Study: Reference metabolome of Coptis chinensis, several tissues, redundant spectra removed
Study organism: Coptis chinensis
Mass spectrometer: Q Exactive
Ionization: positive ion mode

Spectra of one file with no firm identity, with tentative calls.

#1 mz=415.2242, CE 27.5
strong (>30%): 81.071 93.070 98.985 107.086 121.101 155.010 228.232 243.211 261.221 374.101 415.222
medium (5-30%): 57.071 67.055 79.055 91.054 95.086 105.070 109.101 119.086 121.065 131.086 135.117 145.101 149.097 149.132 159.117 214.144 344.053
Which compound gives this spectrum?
Ranked ion formulas (unconfirmed): C21H36O6P+ (score 0.54, explains 78%); C26H32NaO3+ (score 0.09, explains 78%). If right, neutral C21H35O6P, [M+H]+. Assuming C21H36O6P+: fragments: 261.221 C18H29O+, 243.211 C18H27+, 159.117 C12H15+, 155.010 C3H8O5P+, 149.132 C11H17+, 149.097 C10H13O+, 145.101 C11H13+, 135.117 C10H15+, 131.086 C10H11+, 121.101 C9H13+, 121.065 C8H9O+, 119.086 C9H11+, 109.101 C8H13+, 107.086 C8H11+, 105.070 C8H9+, 98.985 H4O4P+, 95.086 C7H11+, 93.070 C7H9+, 91.054 C7H7+, 81.071 C6H9+, 79.055 C6H7+, 67.055 C5H7+, 57.071 C4H9+.

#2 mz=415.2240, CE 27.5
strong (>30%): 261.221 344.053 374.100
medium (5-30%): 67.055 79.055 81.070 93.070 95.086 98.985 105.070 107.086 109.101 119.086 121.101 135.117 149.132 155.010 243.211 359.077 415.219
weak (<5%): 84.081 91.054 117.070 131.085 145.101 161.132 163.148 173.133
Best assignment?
Low-mass fragments fit 149.132 C11H17+, 135.117 C10H15+, 121.101 C9H13+, 119.086 C9H11+, 109.101 C8H13+, 107.086 C8H11+, 105.070 C8H9+, 95.086 C7H11+, 93.070 C7H9+, 81.070 C6H9+, 79.055 C6H7+.

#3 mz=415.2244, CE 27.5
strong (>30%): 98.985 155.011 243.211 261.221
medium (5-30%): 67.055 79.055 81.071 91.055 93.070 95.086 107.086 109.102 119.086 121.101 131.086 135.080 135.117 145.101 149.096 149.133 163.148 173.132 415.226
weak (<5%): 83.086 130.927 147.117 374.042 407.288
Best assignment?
Ranked ion formulas (unconfirmed): C21H36O6P+ (score 0.66, explains 90%). If right, neutral C21H35O6P, [M+H]+. Assuming C21H36O6P+: fragment formulas: 261.221 C18H29O+, 243.211 C18H27+, 173.132 C13H17+, 163.148 C12H19+, 155.011 C3H8O5P+, 149.133 C11H17+, 149.096 C10H13O+, 147.117 C11H15+, 145.101 C11H13+, 135.117 C10H15+, 135.080 C9H11O+, 131.086 C10H11+, 121.101 C9H13+, 119.086 C9H11+, 109.102 C8H13+, 107.086 C8H11+, 98.985 H4O4P+, 95.086 C7H11+, 93.070 C7H9+, 91.055 C7H7+, 83.086 C6H11+, 81.071 C6H9+, 79.055 C6H7+, 67.055 C5H7+.

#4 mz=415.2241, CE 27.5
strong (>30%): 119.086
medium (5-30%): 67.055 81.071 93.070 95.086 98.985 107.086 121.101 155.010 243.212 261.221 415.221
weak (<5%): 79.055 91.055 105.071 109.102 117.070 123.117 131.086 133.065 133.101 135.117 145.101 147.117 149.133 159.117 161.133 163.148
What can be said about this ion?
Ranked ion formulas (unconfirmed): C21H36O6P+ (score 0.62, explains 96%); C26H32NaO3+ (score 0.08, explains 96%). If right, neutral C21H35O6P, [M+H]+. Assuming C21H36O6P+: peaks explained: 261.221 C18H29O+, 243.212 C18H27+, 155.010 C3H8O5P+, 149.133 C11H17+, 135.117 C10H15+, 121.101 C9H13+, 119.086 C9H11+, 107.086 C8H11+, 98.985 H4O4P+, 95.086 C7H11+, 93.070 C7H9+, 81.071 C6H9+, 67.055 C5H7+.

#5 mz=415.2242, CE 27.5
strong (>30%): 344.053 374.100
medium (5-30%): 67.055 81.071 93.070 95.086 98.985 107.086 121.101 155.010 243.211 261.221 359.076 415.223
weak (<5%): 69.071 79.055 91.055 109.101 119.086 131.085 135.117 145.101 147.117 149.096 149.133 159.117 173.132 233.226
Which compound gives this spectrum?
Low-mass fragments fit 121.101 C9H13+, 107.086 C8H11+, 95.086 C7H11+, 93.070 C7H9+.

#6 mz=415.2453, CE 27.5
strong (>30%): 415.245 [precursor]
medium (5-30%): 119.086 [C9H11+] 397.234 [C23H34NaO4+ (loss of H2O)]
weak (<5%): 164.881 351.185
Best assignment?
C23H36NaO5+; most likely C23H36O5 as [M+Na]+. No structure assigned.
Structure candidates for C23H36O5 [M+Na]+, most likely first: Viprostol, C=CC(O)(CC=CC1C(O)CC(=O)C1CC=CCCCC(=O)OC)CCCC 0.38; CCCC1(C(O)CC=CC2C(O)CC(=O)C2CC=CCCCC(=O)O)CCC1 0.14; CCCCC1(C(O)C=CC2C(O)CC(=O)C2CC=CCCCC(=O)O)CCC1 0.07; none of these 0.41

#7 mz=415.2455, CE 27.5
strong (>30%): 119.086 [C9H11+] 137.060 [C8H9O2+] 415.246 [precursor]
medium (5-30%): 81.071 [C6H9+] 95.086 [C7H11+] 107.086 [C8H11+] 138.063 154.086
weak (<5%): 51.945 57.071 57.947 67.055 69.071 79.055 85.065 91.055 [C7H7+] 93.071 [C7H9+] 105.071 [C8H9+] 109.102 [C8H13+] 121.102 [C9H13+] 131.086 [C10H11+] 133.101 [C10H13+] 149.133 [C11H17+] 155.090 173.133 214.833 298.319
What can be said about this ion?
Ion formula probably C23H36NaO5+.

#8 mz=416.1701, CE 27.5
strong (>30%): 58.066 [C3H8N+] 416.171 [precursor]
medium (5-30%): 121.065 [C8H9O+] 138.055 [C7H8NO2+] 152.071 [C8H10NO2+] 265.086 [C17H13O3+] 293.081 353.102 [C20H17O6+ (loss of C2H9NO)] 371.111
weak (<5%): 70.066 72.081 86.097 [C5H12N+] 97.028 99.045 107.050 130.050 143.118 151.039 156.066 [C7H10NO3+] 164.072 193.050 296.105 309.077 325.108 [C19H17O5+ (loss of C3H9NO2)] 335.089 354.356 373.129 398.174
Identity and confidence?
Ion formula probably C22H26NO7+.

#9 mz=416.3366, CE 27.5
strong (>30%): 114.092 [C6H12NO+] 416.337 [precursor]
medium (5-30%): 60.045 [C2H6NO+] 69.071 [C5H9+] 72.082 [C4H10N+] 81.071 [C6H9+] 84.081 [C5H10N+] 86.097 [C5H12N+] 95.086 [C7H11+] 102.092 [C5H12NO+] 116.107 [C6H14NO+] 119.086 [C9H11+] 132.102 [C6H14NO2+] 160.097 [C7H14NO3+] 352.321 [C22H42NO2+ (loss of CH2O2 + H2O)]
weak (<5%): 55.055 [C4H7+] 57.071 [C4H9+] 67.055 [C5H7+] 83.086 [C6H11+] 110.097 118.087 [C5H12NO2+] 120.089 128.107 [C7H14NO+] 130.086 [C6H12NO2+] 334.310 [C22H40NO+ (loss of CH6O4)] 352.151 370.332 [C22H44NO3+ (loss of CH2O2)] 398.326 [C23H44NO4+ (loss of H2O)]
Identity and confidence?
C23H46NO5+; most likely C23H45NO5 as [M+H]+. No structure assigned.

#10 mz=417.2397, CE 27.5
strong (>30%): 67.055 [C5H7+] 81.071 [C6H9+] 95.086 [C7H11+] 98.985 [H4O4P+] 155.010 [C3H8O5P+] 263.237 [C18H31O+]
medium (5-30%): 57.071 [C4H9+] 69.071 [C5H9+] 79.055 [C6H7+] 83.086 [C6H11+] 93.070 [C7H9+] 107.086 [C8H11+] 109.102 [C8H13+] 121.101 [C9H13+] 123.117 [C9H15+] 133.101 [C10H13+] 137.132 [C10H17+] 149.132 [C11H17+] 245.226 [C18H29+]
weak (<5%): 55.055 91.055 [C7H7+] 97.102 119.086 [C9H11+] 147.117 [C11H15+] 161.132 163.148 165.163 [C12H21+] 417.240 [precursor]
Best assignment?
Ion formula probably C21H38O6P+.
Structure candidates for C21H37O6P [M+H]+, most likely first: CPA(18:2(9Z,12Z)/0:0), CCCCCC=CCC=CCCCCCCCC(=O)OCC1COP(=O)(O)O1 0.43; none of these 0.57

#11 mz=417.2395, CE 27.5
strong (>30%): 67.055 [C5H7+] 81.071 [C6H9+] 95.086 [C7H11+] 98.985 [H4O4P+] 109.102 [C8H13+] 155.010 [C3H8O5P+] 263.237 [C18H31O+]
medium (5-30%): 69.071 [C5H9+] 79.055 [C6H7+] 83.086 [C6H11+] 93.071 [C7H9+] 107.086 [C8H11+] 116.071 119.086 [C9H11+] 121.102 [C9H13+] 123.117 [C9H15+] 133.101 [C10H13+] 135.117 [C10H15+] 137.132 [C10H17+] 147.117 [C11H15+] 151.148 [C11H19+] 245.226 [C18H29+]
weak (<5%): 91.055 [C7H7+] 97.102 [C7H13+] 105.070 [C8H9+] 149.133 [C11H17+] 161.133 [C12H17+] 165.164 [C12H21+]
What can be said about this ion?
Ion formula probably C21H38O6P+.
Structure candidates for C21H37O6P [M+H]+, most likely first: CPA(18:2(9Z,12Z)/0:0), CCCCCC=CCC=CCCCCCCCC(=O)OCC1COP(=O)(O)O1 0.43; none of these 0.57

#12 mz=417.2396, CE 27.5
strong (>30%): 67.055 [C5H7+] 81.071 [C6H9+] 95.086 [C7H11+] 98.985 [H4O4P+] 109.102 [C8H13+] 155.010 [C3H8O5P+] 263.237 [C18H31O+]
medium (5-30%): 55.055 [C4H7+] 57.034 [C3H5O+] 57.071 [C4H9+] 69.071 [C5H9+] 79.055 [C6H7+] 83.086 [C6H11+] 91.055 [C7H7+] 93.070 [C7H9+] 105.070 [C8H9+] 107.086 [C8H11+] 119.086 [C9H11+] 121.102 [C9H13+] 123.117 [C9H15+] 133.101 [C10H13+] 135.117 [C10H15+] 147.117 [C11H15+] 149.133 [C11H17+] 151.148 [C11H19+] 245.226 [C18H29+] 417.241 [precursor]
weak (<5%): 97.102
Annotation?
Ion formula probably C21H38O6P+.
Structure candidates for C21H37O6P [M+H]+, most likely first: CPA(18:2(9Z,12Z)/0:0), CCCCCC=CCC=CCCCCCCCC(=O)OCC1COP(=O)(O)O1 0.43; none of these 0.57

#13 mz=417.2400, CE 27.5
strong (>30%): 67.055 [C5H7+] 81.071 [C6H9+] 95.086 [C7H11+] 98.985 [H4O4P+] 155.010 [C3H8O5P+] 263.237 [C18H31O+]
medium (5-30%): 55.055 [C4H7+] 69.071 [C5H9+] 79.055 [C6H7+] 83.086 [C6H11+] 91.055 [C7H7+] 93.070 [C7H9+] 97.102 [C7H13+] 105.070 [C8H9+] 107.086 [C8H11+] 109.102 [C8H13+] 119.086 [C9H11+] 121.101 [C9H13+] 123.117 [C9H15+] 133.101 [C10H13+] 147.117 [C11H15+] 154.086 245.227 [C18H29+]
weak (<5%): 57.034 [C3H5O+] 57.071 97.065 155.070 161.133
Best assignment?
Ion formula probably C21H38O6P+.
Structure candidates for C21H37O6P [M+H]+, most likely first: CPA(18:2(9Z,12Z)/0:0), CCCCCC=CCC=CCCCCCCCC(=O)OCC1COP(=O)(O)O1 0.43; none of these 0.57

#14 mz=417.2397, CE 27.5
strong (>30%): 67.055 [C5H7+] 81.071 [C6H9+] 95.086 [C7H11+] 98.985 [H4O4P+] 155.010 [C3H8O5P+] 263.237 [C18H31O+]
medium (5-30%): 55.055 [C4H7+] 57.034 [C3H5O+] 69.071 [C5H9+] 79.055 [C6H7+] 83.086 [C6H11+] 91.055 [C7H7+] 93.070 [C7H9+] 107.086 [C8H11+] 109.102 [C8H13+] 119.086 [C9H11+] 121.101 [C9H13+] 123.117 [C9H15+] 133.101 [C10H13+] 135.117 [C10H15+] 137.132 [C10H17+] 147.117 [C11H15+] 151.148 [C11H19+] 161.132 [C12H17+] 245.226 [C18H29+]
weak (<5%): 97.102 105.070 175.148
What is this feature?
Ion formula probably C21H38O6P+.
Structure candidates for C21H37O6P [M+H]+, most likely first: CPA(18:2(9Z,12Z)/0:0), CCCCCC=CCC=CCCCCCCCC(=O)OCC1COP(=O)(O)O1 0.43; none of these 0.57

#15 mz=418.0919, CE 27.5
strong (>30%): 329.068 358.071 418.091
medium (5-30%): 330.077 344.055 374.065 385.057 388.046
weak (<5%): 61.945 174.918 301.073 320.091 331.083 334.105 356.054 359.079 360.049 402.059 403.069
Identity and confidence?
Ranked ion formulas (unconfirmed): C23H16NO7+ (score 0.78, explains 87%). Assuming C23H16NO7+: peaks explained: 374.065 C21H12NO6+, 358.071 C21H12NO5+, 330.077 C20H12NO4+, 320.091 C19H14NO4+. Losses from the precursor: C2H4O2 to 358.071.

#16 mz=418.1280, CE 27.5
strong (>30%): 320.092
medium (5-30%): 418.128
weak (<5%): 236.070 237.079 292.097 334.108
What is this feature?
Ranked ion formulas (unconfirmed): C24H20NO6+ (score 0.64, explains 93%); C16H24N3O8S+ (score 0.34, explains 100%).

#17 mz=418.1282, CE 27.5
strong (>30%): 342.076 [C21H12NO4+ (loss of C3H8O2)] 370.071 [C22H12NO5+ (loss of C2H8O)] 371.079 [C22H13NO5+•] 386.102 [C23H16NO5+ (loss of CH4O)] 418.129 [precursor]
medium (5-30%): 320.092 [C19H14NO4+ (loss of C5H6O2)] 354.077 [C22H12NO4+ (loss of C2H8O2)] 356.056
weak (<5%): 58.060 148.155 326.077 328.058 334.108 [C20H16NO4+ (loss of C4H4O2)] 343.084 400.046 402.096
What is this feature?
Ion formula probably C24H20NO6+.
Structure candidates for C24H19NO6 [M+H]+, most likely first: COC(=O)c1c(C(=O)OC)c2ccc3cc(OC)ccc3n2c1C(=O)c1ccccc1 0.12; none of these 0.88

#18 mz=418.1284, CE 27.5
strong (>30%): 360.086 [C21H14NO5+ (loss of C3H6O)] 418.128 [precursor]
medium (5-30%): 342.076 [C21H12NO4+ (loss of C3H8O2)] 358.071 [C21H12NO5+ (loss of C3H8O)] 374.102 [C22H16NO5+ (loss of C2H4O)] 386.102 [C23H16NO5+ (loss of CH4O)] 388.081 [C22H14NO6+ (loss of C2H6)]
weak (<5%): 51.054 79.055 93.070 94.074 110.118 115.039 121.065 157.080 294.296 345.062 357.100 358.029 359.078 360.130 368.097 372.085
What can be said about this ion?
C24H20NO6+; most likely C24H19NO6 as [M+H]+. No structure assigned.
Structure candidates for C24H19NO6 [M+H]+, most likely first: 4-(1,3,5,6-tetramethoxy-9-oxoxanthen-4-yl)benzonitrile, COc1ccc2c(=O)c3c(OC)cc(OC)c(-c4ccc(C#N)cc4)c3oc2c1OC 0.35; 3-(1,3,5,6-tetramethoxy-9-oxoxanthen-4-yl)benzonitrile, COc1ccc2c(=O)c3c(OC)cc(OC)c(-c4cccc(C#N)c4)c3oc2c1OC 0.12; COc1ccc(N=c2cc(-c3ccc4c(c3)OCO4)oc3ccc(O)cc23)c(OC)c1 0.07; none of these 0.46

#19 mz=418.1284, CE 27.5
strong (>30%): 418.129 [precursor]
medium (5-30%): 176.072 [C10H10NO2+] 287.107 [C20H15O2+] 315.101 [C21H15O3+] 320.092 [C19H14NO4+ (loss of C5H6O2)] 345.112 [C22H17O4+ (loss of C2H3NO2)] 362.139 [C22H20NO4+ (loss of C2O2)]
weak (<5%): 58.066 70.066 81.071 135.044 [C8H7O2+] 157.065 [C11H9O+] 170.043 173.060 [C11H9O2+] 182.147 190.085 228.102 [C14H14NO2+] 247.075 [C17H11O2+] 257.096 [C19H13O+] 273.093 275.071 [C18H11O3+] 285.092 287.074 301.959 316.073 [C20H12O4+•] 332.127 [C21H18NO3+ (loss of C3H2O3)] 390.137 400.308
Annotation?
Ion formula probably C24H20NO6+.
